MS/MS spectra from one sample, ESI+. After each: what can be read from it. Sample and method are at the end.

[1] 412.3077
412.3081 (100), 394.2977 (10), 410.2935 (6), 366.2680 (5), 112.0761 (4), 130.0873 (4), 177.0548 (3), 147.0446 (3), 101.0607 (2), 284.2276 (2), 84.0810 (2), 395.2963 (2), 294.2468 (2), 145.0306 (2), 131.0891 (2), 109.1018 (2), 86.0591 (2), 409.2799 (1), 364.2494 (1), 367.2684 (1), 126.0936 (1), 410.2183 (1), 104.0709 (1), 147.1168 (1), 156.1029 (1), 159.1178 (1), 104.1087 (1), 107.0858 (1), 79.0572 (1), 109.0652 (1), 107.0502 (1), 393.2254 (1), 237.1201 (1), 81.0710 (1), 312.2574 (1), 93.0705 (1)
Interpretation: Best ion formula, uncertain: C23H42NO5+. This scan alone may not settle the call. Confidence 0.86. RT 4.2 min.
Fragment ions: m/z 81.0710 C6H9+; m/z 84.0810 C5H10N+; m/z 86.0591 C4H8NO+; m/z 93.0705 C7H9+; m/z 101.0607 C5H9O2+; m/z 104.0709 C4H10NO2+; m/z 107.0502 C7H7O+; m/z 107.0858 C8H11+; m/z 109.0652 C7H9O+; m/z 109.1018 C8H13+; m/z 112.0761 C6H10NO+; m/z 130.0873 C6H12NO2+; m/z 147.0446 C9H7O2+; m/z 147.1168 C11H15+; m/z 156.1029 C8H14NO2+; m/z 159.1178 C12H15+; m/z 177.0548 C10H9O3+; m/z 364.2494 C21H34NO4+; m/z 394.2977 C23H40NO4+; m/z 412.3081 C23H42NO5+ (precursor)

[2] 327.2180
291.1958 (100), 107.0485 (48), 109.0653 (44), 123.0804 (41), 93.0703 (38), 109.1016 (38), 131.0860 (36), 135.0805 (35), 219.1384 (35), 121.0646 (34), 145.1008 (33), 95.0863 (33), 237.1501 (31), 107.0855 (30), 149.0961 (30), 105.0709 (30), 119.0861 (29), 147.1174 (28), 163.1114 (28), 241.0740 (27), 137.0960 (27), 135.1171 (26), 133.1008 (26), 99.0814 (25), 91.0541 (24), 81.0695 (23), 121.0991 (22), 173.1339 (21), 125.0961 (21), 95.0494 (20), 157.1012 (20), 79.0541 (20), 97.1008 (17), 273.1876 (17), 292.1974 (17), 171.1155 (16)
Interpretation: C18H31O5+; most likely C18H30O5 as [M+H]+. No structure assigned. Confidence 0.81. RT 4.1 min.
Fragment ions: m/z 79.0541 C6H7+; m/z 81.0695 C6H9+; m/z 91.0541 C7H7+; m/z 93.0703 C7H9+; m/z 95.0494 C6H7O+; m/z 95.0863 C7H11+; m/z 97.1008 C7H13+; m/z 99.0814 C6H11O+; m/z 105.0709 C8H9+; m/z 107.0485 C7H7O+; m/z 107.0855 C8H11+; m/z 109.0653 C7H9O+; m/z 109.1016 C8H13+; m/z 119.0861 C9H11+; m/z 121.0646 C8H9O+; m/z 123.0804 C8H11O+; m/z 125.0961 C8H13O+; m/z 131.0860 C10H11+; m/z 133.1008 C10H13+; m/z 135.0805 C9H11O+; m/z 135.1171 C10H15+; m/z 137.0960 C9H13O+; m/z 145.1008 C11H13+; m/z 147.1174 C11H15+; m/z 149.0961 C10H13O+; m/z 157.1012 C12H13+; m/z 163.1114 C11H15O+; m/z 171.1155 C13H15+; m/z 237.1501 C14H21O3+; m/z 291.1958 C18H27O3+

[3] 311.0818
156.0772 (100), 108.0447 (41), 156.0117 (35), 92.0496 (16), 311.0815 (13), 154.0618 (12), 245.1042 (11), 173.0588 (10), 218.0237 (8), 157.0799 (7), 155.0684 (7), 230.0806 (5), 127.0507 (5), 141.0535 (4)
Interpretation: Likely Sulfadimethoxine, COc1cc(NS(=O)(=O)c2ccc(N)cc2)nc(OC)n1 (C12H14N4O4S, [M+H]+). Confidence 0.79. RT 3.9 min.
Candidates for C12H14N4O4S [M+H]+, with the chance of each: 0.79 Sulfadimethoxine, COc1cc(NS(=O)(=O)c2ccc(N)cc2)nc(OC)n1; 0.09 sulphamoprine, COc1cc(OC)nc(NS(=O)(=O)c2ccc(N)cc2)n1; 0.05 Sulfadoxine, COc1ncnc(NS(=O)(=O)c2ccc(N)cc2)c1OC; 0.07 none of these
Fragment ions: m/z 92.0496 C6H6N+ (*c1ccc(N)cc1); m/z 108.0447 C6H6NO+; m/z 127.0507 C5H7N2O2+; m/z 141.0535 C7H9O3+; m/z 154.0618 C6H8N3O2+ (*Nc1cc(OC)nc(OC)n1); m/z 156.0117 C6H6NO2S+ (*S(=O)(=O)c1ccc(N)cc1); m/z 156.0772 C6H10N3O2+ (*Nc1cc(OC)nc(OC)n1); m/z 218.0237 C6H8N3O4S+ (*S(=O)(=O)Nc1cc(OC)nc(OC)n1); m/z 245.1042 C12H13N4O2+; m/z 311.0815 C12H15N4O4S+ (precursor)

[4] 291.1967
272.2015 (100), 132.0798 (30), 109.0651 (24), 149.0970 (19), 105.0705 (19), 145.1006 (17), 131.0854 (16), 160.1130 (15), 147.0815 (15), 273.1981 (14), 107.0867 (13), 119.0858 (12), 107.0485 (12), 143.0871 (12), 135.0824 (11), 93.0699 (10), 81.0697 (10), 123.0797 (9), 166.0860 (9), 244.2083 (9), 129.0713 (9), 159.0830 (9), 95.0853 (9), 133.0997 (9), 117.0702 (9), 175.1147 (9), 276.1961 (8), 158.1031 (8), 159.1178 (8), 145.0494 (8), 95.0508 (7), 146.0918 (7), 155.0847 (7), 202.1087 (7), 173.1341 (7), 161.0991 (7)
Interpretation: Best ion formula, uncertain: C18H27O3+. RT 4.1 min.

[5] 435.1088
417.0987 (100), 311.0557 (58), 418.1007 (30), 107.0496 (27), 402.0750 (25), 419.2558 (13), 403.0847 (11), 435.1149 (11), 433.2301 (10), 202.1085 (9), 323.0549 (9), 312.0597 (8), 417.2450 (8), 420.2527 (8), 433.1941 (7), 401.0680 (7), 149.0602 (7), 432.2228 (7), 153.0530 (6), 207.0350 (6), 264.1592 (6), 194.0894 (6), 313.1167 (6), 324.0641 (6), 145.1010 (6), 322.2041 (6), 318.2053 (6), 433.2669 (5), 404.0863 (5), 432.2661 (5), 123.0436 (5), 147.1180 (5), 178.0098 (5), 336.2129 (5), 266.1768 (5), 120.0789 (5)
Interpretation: C24H19O8+; most likely C24H18O8 as [M+H]+. No structure assigned. This scan alone may not settle the call. Confidence 0.79. RT 3.9 min.
Fragment ions: m/z 107.0496 C7H7O+; m/z 123.0436 C7H7O2+; m/z 149.0602 C9H9O2+; m/z 311.0557 C17H11O6+; m/z 323.0549 C18H11O6+; m/z 401.0680 C23H13O7+; m/z 417.0987 C24H17O7+

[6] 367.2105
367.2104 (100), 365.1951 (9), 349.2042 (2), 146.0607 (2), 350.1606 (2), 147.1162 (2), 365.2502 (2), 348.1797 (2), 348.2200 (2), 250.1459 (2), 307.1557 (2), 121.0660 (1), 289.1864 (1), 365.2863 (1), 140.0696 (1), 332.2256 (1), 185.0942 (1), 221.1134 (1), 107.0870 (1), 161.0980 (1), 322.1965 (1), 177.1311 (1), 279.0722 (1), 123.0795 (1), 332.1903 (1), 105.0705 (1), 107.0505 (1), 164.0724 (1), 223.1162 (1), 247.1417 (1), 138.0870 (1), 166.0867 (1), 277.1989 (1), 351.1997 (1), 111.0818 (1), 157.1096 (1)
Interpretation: Best ion formula, uncertain: C18H32NaO6+. This scan alone may not settle the call. RT 4.0 min.

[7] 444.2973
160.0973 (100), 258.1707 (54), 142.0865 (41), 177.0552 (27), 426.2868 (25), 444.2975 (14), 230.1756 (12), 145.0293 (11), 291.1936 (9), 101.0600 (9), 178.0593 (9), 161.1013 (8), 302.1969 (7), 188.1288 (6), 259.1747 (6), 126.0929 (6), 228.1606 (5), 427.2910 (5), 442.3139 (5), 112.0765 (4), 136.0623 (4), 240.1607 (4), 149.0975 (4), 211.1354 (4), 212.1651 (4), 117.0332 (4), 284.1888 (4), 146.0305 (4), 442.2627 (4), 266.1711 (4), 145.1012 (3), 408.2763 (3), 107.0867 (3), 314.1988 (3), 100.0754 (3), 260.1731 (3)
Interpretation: Ion formula C23H42NO7+; adduct and structure open. This scan alone may not settle the call. Confidence 0.92. RT 4.1 min.
Fragment ions: m/z 101.0600 C5H9O2+; m/z 112.0765 C6H10NO+; m/z 142.0865 C7H12NO2+; m/z 145.0293 C9H5O2+; m/z 160.0973 C7H14NO3+; m/z 177.0552 C10H9O3+; m/z 188.1288 C9H18NO3+; m/z 228.1606 C12H22NO3+; m/z 230.1756 C12H24NO3+; m/z 240.1607 C13H22NO3+; m/z 258.1707 C13H24NO4+; m/z 302.1969 C15H28NO5+; m/z 426.2868 C23H40NO6+; m/z 444.2975 C23H42NO7+ (precursor)

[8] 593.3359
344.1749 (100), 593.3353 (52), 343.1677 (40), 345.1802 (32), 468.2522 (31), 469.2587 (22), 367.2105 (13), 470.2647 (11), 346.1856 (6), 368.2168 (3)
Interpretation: C33H45N4O6+; most likely C33H44N4O6 as [M+H]+. No structure assigned. Class: Tetrapyrroles and derivatives. Confidence 0.86. RT 4.2 min.
Candidates for C33H44N4O6 [M+H]+, with the chance of each: 0.12 CCC1=C(C)C(=O)NC1CC1=NC(=Cc2[nH]c(CC3NC(=O)C(CC)C3C)c(C)c2CCC(=O)O)C(CCC(=O)O)=C1C (in silico); 0.04 CCC=C(C)C(Cc1[nH]c(C=C2N=C(CC3NC(=O)C(C)=C3CC)C(C)=C2CCC(=O)O)c(CCC(=O)O)c1C)NC=O; 0.84 none of these
Fragment ions: m/z 344.1749 C22H22N3O+; m/z 469.2587 C28H37O6+; m/z 593.3353 C33H45N4O6+ (precursor)

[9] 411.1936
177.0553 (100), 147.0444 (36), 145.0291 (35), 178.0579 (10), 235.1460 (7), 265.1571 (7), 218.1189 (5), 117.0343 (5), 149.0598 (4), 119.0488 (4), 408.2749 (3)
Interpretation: Likely COc1cc(C=CC(=O)NCCCCNC(=O)C=Cc2ccc(O)cc2)ccc1O (C23H26N2O5, [M+H]+). Confidence 0.72. RT 4.1 min.
Candidates for C23H26N2O5 [M+H]+, with the chance of each: 0.72 COc1cc(C=CC(=O)NCCCCNC(=O)C=Cc2ccc(O)cc2)ccc1O; 0.04 Coumaroyl feruloylputrescine, COc1cc(C=CC(=O)N(CCCCN)C(=O)C=Cc2ccc(O)cc2)ccc1O; 0.24 none of these
Fragment ions: m/z 117.0343 C8H5O+; m/z 119.0488 C8H7O+ (*C=Cc1ccc(O)cc1); m/z 145.0291 C9H5O2+; m/z 147.0444 C9H7O2+ coumaroyl acylium; m/z 149.0598 C9H9O2+; m/z 177.0553 C10H9O3+ feruloyl acylium; m/z 218.1189 C13H16NO2+ (*CCCCNC(=O)C=Cc1ccc(O)cc1); m/z 265.1571 C19H21O+

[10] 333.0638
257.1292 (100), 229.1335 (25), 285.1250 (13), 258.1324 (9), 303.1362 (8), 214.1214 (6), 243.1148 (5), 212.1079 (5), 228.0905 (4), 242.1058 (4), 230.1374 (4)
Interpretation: Ion formula C12H14N4NaO4S+; adduct and structure open. This ion alone may not settle the call. Much of the strong signal is not assigned to this ion. RT 3.9 min.

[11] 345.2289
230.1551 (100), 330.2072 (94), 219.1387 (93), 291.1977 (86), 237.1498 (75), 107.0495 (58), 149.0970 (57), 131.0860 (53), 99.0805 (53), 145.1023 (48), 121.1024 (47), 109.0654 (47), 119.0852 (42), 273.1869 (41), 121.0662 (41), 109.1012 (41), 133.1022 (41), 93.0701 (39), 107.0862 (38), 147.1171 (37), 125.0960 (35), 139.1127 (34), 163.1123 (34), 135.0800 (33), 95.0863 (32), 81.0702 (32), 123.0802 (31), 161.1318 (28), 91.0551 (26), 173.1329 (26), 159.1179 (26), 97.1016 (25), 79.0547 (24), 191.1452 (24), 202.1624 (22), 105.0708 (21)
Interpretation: Best ion formula, uncertain: C18H33O6+. This ion alone may not settle the call. Confidence 0.89. RT 4.1 min.
Fragment ions: m/z 79.0547 C6H7+; m/z 81.0702 C6H9+; m/z 91.0551 C7H7+; m/z 93.0701 C7H9+; m/z 95.0863 C7H11+; m/z 97.1016 C7H13+; m/z 99.0805 C6H11O+; m/z 105.0708 C8H9+; m/z 107.0495 C7H7O+; m/z 107.0862 C8H11+; m/z 109.0654 C7H9O+; m/z 109.1012 C8H13+; m/z 119.0852 C9H11+; m/z 121.1024 C9H13+; m/z 123.0802 C8H11O+; m/z 125.0960 C8H13O+; m/z 131.0860 C10H11+; m/z 133.1022 C10H13+; m/z 135.0800 C9H11O+; m/z 139.1127 C9H15O+; m/z 145.1023 C11H13+; m/z 147.1171 C11H15+; m/z 149.0970 C10H13O+; m/z 159.1179 C12H15+; m/z 161.1318 C12H17+; m/z 163.1123 C11H15O+; m/z 173.1329 C13H17+; m/z 273.1869 C18H25O2+; m/z 291.1977 C18H27O3+

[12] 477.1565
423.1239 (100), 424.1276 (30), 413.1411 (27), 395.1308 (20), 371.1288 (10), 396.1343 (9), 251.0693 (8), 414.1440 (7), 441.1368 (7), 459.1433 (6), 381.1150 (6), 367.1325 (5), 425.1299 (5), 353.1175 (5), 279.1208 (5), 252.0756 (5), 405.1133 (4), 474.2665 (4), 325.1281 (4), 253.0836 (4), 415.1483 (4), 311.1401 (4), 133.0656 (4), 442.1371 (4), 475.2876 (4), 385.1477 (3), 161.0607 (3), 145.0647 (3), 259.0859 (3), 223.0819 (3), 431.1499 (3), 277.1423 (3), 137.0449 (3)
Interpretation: C27H25O8+; most likely C27H24O8 as [M+H]+. No structure assigned. Confidence 0.86. RT 3.9 min.
Fragment ions: m/z 251.0693 C16H11O3+; m/z 279.1208 C15H19O5+; m/z 353.1175 C24H17O3+; m/z 367.1325 C25H19O3+; m/z 371.1288 C24H19O4+; m/z 381.1150 C25H17O4+; m/z 395.1308 C26H19O4+; m/z 413.1411 C26H21O5+; m/z 423.1239 C27H19O5+; m/z 441.1368 C27H21O6+; m/z 459.1433 C27H23O7+

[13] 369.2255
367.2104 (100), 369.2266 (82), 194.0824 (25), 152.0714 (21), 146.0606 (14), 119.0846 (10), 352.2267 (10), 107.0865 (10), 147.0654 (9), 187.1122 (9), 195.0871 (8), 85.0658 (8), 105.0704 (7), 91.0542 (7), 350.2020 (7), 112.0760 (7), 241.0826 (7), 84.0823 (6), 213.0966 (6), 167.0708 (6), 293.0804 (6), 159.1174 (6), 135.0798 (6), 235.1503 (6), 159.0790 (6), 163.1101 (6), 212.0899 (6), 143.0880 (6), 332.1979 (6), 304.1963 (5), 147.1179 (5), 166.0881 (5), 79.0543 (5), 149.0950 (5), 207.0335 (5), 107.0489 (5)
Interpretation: Best ion formula, uncertain: C18H34NaO6+. This scan alone may not settle the call. RT 3.9 min.

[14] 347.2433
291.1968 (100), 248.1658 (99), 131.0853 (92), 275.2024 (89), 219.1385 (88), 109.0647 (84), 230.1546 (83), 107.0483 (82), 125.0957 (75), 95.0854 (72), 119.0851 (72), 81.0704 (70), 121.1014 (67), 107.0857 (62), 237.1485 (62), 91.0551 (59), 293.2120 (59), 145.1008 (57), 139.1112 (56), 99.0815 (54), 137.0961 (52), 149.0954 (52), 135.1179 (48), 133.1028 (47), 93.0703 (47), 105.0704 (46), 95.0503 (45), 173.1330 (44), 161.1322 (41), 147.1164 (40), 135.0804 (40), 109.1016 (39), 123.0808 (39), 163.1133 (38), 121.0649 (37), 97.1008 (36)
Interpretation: Best ion formula, uncertain: C18H35O6+. Confidence 0.55. RT 4.0 min.
Candidates for C18H34O6 [M+H]+, with the chance of each: 0.15 Phloionic acid, O=C(O)CCCCCCCC(O)C(O)CCCCCCCC(=O)O; 0.85 none of these
Fragment ions: m/z 81.0704 C6H9+; m/z 91.0551 C7H7+; m/z 93.0703 C7H9+; m/z 95.0503 C6H7O+; m/z 95.0854 C7H11+; m/z 97.1008 C7H13+; m/z 99.0815 C6H11O+; m/z 105.0704 C8H9+; m/z 107.0483 C7H7O+; m/z 107.0857 C8H11+; m/z 109.0647 C7H9O+; m/z 109.1016 C8H13+; m/z 119.0851 C9H11+; m/z 121.0649 C8H9O+; m/z 121.1014 C9H13+; m/z 123.0808 C8H11O+; m/z 125.0957 C8H13O+; m/z 131.0853 C10H11+; m/z 135.0804 C9H11O+; m/z 135.1179 C10H15+; m/z 137.0961 C9H13O+; m/z 139.1112 C9H15O+; m/z 145.1008 C11H13+; m/z 147.1164 C11H15+; m/z 149.0954 C10H13O+; m/z 161.1322 C12H17+; m/z 173.1330 C13H17+; m/z 275.2024 C18H27O2+; m/z 293.2120 C18H29O3+

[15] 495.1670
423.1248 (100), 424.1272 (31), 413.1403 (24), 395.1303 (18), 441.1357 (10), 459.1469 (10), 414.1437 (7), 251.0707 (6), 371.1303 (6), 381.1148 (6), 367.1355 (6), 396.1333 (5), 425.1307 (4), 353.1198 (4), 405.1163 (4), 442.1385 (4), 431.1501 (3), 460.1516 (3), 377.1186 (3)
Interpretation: Best ion formula, uncertain: C27H27O9+. Confidence 0.52. RT 3.9 min.
Fragment ions: m/z 251.0707 C16H11O3+; m/z 413.1403 C26H21O5+; m/z 423.1248 C27H19O5+; m/z 441.1357 C27H21O6+; m/z 459.1469 C27H23O7+

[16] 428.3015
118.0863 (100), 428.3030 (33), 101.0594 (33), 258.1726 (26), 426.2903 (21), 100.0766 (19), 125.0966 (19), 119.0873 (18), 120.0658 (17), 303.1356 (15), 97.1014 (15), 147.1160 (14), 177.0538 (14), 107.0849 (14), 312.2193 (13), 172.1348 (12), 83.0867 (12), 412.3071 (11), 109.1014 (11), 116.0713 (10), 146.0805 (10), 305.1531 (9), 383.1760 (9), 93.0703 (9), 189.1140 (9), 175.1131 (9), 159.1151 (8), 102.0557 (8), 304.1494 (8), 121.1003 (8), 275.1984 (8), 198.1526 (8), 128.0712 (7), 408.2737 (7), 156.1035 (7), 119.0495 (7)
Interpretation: Best ion formula, uncertain: C23H42NO6+. Confidence 0.77. RT 4.1 min.
Fragment ions: m/z 83.0867 C6H11+; m/z 93.0703 C7H9+; m/z 97.1014 C7H13+; m/z 100.0766 C5H10NO+; m/z 101.0594 C5H9O2+; m/z 102.0557 C4H8NO2+; m/z 107.0849 C8H11+; m/z 109.1014 C8H13+; m/z 116.0713 C5H10NO2+; m/z 118.0863 C5H12NO2+; m/z 119.0495 C8H7O+; m/z 120.0658 C4H10NO3+; m/z 121.1003 C9H13+; m/z 125.0966 C8H13O+; m/z 128.0712 C6H10NO2+; m/z 146.0805 C6H12NO3+; m/z 147.1160 C11H15+; m/z 175.1131 C12H15O+; m/z 177.0538 C10H9O3+; m/z 312.2193 C17H30NO4+; m/z 428.3030 C23H42NO6+ (precursor)

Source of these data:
Sample origin: Ceratotherium simum simum
Acquired on: maXis
Preparation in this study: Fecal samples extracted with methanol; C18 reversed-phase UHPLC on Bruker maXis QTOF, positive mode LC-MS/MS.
Sample metadata: material: feces; method: C18 UHPLC, Bruker maXis QTOF, positive mode; extract: methanol
Study: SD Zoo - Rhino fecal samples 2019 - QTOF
Tags: rhino, transition, fecal metabolome
